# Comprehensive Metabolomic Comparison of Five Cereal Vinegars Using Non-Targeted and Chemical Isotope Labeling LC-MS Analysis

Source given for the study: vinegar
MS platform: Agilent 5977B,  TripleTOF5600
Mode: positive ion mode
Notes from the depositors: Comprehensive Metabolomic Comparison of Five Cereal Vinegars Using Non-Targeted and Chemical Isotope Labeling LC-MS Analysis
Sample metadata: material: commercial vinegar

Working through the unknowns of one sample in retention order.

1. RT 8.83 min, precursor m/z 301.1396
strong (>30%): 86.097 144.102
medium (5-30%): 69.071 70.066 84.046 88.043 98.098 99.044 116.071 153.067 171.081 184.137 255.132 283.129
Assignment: C13H21N2O6+; most likely C13H20N2O6 as [M+H]+. No structure assigned. Estimated probability 0.88.
Assigned peaks: 69.071 C5H9+; 70.066 C4H8N+; 84.046 C4H6NO+; 86.097 C5H12N+; 99.044 C5H7O2+; 116.071 C5H10NO2+ loss of C8H11NO4; 144.102 C7H14NO2+ loss of C6H7NO4; 171.081 C12H11O+ loss of CH10N2O5; 255.132 C12H19N2O4+ loss of CH2O2; 283.129 C13H19N2O5+ loss of H2O
Ranked candidates for C13H20N2O6 [M+H]+: 29% CCOC(=O)CC(C)C(NC(=O)C1CCC(=O)N1)C(=O)O; 13% CCOC(=O)C(C)CC(NC(=O)C1CCC(=O)N1)C(=O)O; 58% none of these

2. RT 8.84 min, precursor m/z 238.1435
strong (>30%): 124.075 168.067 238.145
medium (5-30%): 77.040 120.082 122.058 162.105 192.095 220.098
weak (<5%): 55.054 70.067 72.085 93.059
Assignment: Best ion formula, uncertain: C13H20NO3+. Estimated probability 0.61.
Assigned peaks: 124.075 C7H10NO+ loss of C6H10O2; 168.067 C8H10NO3+ loss of C5H10; 238.145 precursor

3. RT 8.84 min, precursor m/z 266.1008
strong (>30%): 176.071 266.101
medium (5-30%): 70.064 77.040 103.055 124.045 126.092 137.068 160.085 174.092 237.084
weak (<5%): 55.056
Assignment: Best ion formula, uncertain: C13H16NO5+. This ion alone may not settle the call. Estimated probability 0.77.
Assigned peaks: 70.064 C4H8N+ loss of C9H8O5; 103.055 C8H7+ loss of C5H9NO5; 126.092 C7H12NO+ loss of C6H4O4; 174.092 C11H12NO+ loss of C2H4O4; 176.071 C10H10NO2+ loss of C3H6O3; 266.101 precursor

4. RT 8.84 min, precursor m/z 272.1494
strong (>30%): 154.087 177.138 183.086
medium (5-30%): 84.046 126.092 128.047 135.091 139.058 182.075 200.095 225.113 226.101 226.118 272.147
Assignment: Neutral losses: C6H10O4 to 126.092. Small ions: 154.087 C8H12NO2+. No formula scored well. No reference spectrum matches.

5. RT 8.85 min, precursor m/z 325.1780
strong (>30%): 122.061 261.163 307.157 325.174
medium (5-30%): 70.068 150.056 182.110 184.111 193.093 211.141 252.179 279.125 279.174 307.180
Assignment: Neutral losses: CH2O2 to 279.174, CH2O2 + H2O to 261.163. Small ions: 122.061 C7H8NO+. No formula scored well. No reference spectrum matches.

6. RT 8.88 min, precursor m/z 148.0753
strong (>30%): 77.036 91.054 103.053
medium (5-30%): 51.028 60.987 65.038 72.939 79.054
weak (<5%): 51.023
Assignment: The ion is C9H10NO+. Much of the strong signal is not assigned to this ion.

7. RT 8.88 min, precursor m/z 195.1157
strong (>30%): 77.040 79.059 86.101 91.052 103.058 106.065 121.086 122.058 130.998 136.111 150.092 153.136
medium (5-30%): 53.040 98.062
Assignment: Small ions: 150.092 C9H12NO+, 53.040 C4H5+. No formula scored well. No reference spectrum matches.

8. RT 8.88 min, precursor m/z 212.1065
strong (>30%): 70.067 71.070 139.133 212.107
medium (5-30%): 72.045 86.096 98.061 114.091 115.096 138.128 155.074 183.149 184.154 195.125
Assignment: Small ions: 138.128 C9H16N+, 98.061 C5H8NO+, 86.096 C5H12N+, 72.045 C3H6NO+. No formula scored well. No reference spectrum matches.

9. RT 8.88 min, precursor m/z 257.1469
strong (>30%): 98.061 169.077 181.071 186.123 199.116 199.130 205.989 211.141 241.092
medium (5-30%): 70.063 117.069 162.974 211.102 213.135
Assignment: No formula scored well. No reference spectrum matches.

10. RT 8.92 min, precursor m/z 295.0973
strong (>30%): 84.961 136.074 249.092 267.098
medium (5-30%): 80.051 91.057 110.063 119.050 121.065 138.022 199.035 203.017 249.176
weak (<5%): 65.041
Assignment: Best ion formula, uncertain: C18H15O4+. A better scan would help confirm this.

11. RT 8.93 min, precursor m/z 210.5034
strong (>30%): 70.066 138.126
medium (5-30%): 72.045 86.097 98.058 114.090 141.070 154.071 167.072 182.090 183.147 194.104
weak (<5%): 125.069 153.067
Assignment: No formula scored well. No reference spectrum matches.

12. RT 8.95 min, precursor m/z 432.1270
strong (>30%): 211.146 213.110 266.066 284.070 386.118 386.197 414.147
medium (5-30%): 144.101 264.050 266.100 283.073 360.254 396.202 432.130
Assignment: No formula scored well. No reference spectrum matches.

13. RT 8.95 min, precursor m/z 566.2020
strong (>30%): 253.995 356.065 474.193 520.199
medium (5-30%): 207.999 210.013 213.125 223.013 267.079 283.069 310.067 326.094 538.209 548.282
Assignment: Neutral losses: CO to 538.209, CH2O2 to 520.199. No formula scored well. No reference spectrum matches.

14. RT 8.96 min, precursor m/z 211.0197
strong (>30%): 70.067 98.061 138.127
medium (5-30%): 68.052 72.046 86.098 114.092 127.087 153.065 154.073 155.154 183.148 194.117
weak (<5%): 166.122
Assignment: No formula scored well. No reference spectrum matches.

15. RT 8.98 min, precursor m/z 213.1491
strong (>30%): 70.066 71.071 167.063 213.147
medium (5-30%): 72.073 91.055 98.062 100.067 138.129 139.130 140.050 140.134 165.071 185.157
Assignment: Small ions: 138.129 C9H16N+. No formula scored well. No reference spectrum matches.

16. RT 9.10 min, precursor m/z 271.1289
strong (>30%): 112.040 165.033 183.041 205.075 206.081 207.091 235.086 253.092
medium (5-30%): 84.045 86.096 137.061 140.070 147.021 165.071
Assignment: Best ion formula, uncertain: C12H19N2O5+. This ion alone may not settle the call.

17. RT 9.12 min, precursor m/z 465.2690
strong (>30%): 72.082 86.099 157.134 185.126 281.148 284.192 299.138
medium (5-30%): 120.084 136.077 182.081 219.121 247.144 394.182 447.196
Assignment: Best ion formula, uncertain: C23H37N4O6+.

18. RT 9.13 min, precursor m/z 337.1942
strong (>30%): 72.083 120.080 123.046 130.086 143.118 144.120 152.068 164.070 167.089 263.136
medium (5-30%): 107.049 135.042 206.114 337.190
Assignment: Tentatively Val-Phe-Ala, CC(NC(=O)C(Cc1ccccc1)NC(=O)C(N)C(C)C)C(=O)O or a related isomer (C17H25N3O4, [M+H]+). Likely class: Polypeptides. The selected precursor is its M+1 isotope peak. Estimated probability 0.51.

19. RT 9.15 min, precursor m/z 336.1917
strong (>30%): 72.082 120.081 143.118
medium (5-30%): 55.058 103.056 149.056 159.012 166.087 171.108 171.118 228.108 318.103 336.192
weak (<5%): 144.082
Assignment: C17H26N3O4+; most likely C17H25N3O4 as [M+H]+. No structure assigned. Likely class: Polypeptides. Estimated probability 0.95.
Assigned peaks: 72.082 C4H10N+; 120.081 C8H10N+; 143.118 C7H15N2O+ loss of C10H11NO3; 149.056 C4H9N2O4+ loss of C13H17N; 166.087 C9H12NO2+ loss of C8H14N2O2; 171.118 C13H15+ loss of C4H11N3O4; 336.192 precursor
Ranked candidates for C17H25N3O4 [M+H]+: 24% Ala-Val-Phe, CC(N)C(=O)NC(C(=O)NC(Cc1ccccc1)C(=O)O)C(C)C; 22% Val-Ala-Phe, CC(NC(=O)C(N)C(C)C)C(=O)NC(Cc1ccccc1)C(=O)O; 54% none of these

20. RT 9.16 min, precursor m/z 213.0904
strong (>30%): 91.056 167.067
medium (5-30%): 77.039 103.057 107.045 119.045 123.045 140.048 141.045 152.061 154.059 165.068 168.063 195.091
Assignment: Best ion formula, uncertain: C14H13O2+. Much of the strong signal is not assigned to this ion.

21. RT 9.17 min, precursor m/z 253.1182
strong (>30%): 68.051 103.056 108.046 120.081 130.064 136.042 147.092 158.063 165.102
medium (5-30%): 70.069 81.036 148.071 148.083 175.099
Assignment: C12H17N2O4+; most likely C12H16N2O4 as [M+H]+. No structure assigned.

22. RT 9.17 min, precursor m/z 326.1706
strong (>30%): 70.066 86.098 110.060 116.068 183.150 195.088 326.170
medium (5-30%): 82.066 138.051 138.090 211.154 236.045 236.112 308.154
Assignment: Small ions: 82.066 C5H8N+, 70.066 C4H8N+. Possible markers: 70.066 (proline immonium). No formula scored well. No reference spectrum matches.

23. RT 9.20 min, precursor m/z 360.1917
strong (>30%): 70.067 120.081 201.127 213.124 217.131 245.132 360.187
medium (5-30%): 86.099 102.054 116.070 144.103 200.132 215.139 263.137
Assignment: Small ions: 144.103 C7H14NO2+, 120.081 C8H10N+, 116.070 C5H10NO2+, 102.054 C4H8NO2+. Possible markers: 120.081 (phenylalanine immonium). No formula scored well. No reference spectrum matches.

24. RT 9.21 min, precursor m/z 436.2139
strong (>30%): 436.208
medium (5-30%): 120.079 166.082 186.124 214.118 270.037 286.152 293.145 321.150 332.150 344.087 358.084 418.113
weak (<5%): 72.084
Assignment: No formula scored well. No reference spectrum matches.

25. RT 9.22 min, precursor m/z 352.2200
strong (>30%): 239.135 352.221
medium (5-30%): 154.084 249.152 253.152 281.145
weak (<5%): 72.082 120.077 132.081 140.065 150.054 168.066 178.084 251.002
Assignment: The ion is C16H31N3NaO4+. This ion alone may not settle the call.

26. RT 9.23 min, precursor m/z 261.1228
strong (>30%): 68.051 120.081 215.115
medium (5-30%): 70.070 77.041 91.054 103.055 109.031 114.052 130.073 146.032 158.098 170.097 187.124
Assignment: Neutral losses: C2H2O3 to 187.124. Small ions: 170.097 C12H12N+, 120.081 C8H10N+, 103.055 C8H7+, 91.054 C7H7+. Possible markers: 120.081 (phenylalanine immonium). No formula scored well. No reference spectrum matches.

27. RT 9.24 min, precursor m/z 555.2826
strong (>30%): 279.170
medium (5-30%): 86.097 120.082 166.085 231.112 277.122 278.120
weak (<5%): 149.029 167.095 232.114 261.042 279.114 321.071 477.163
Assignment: Small ions: 120.082 C8H10N+, 86.097 C5H12N+. Possible markers: 86.097 (leucine or isoleucine immonium). No formula scored well. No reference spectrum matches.

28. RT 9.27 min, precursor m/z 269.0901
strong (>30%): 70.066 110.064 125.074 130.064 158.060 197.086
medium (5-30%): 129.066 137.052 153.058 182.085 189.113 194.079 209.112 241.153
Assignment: Small ions: 70.066 C4H8N+. Possible markers: 70.066 (proline immonium). No formula scored well. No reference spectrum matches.

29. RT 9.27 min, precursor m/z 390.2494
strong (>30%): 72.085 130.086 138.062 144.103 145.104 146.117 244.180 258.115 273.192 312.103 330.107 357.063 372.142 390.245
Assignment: Small ions: 144.103 C7H14NO2+. No formula scored well. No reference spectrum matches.
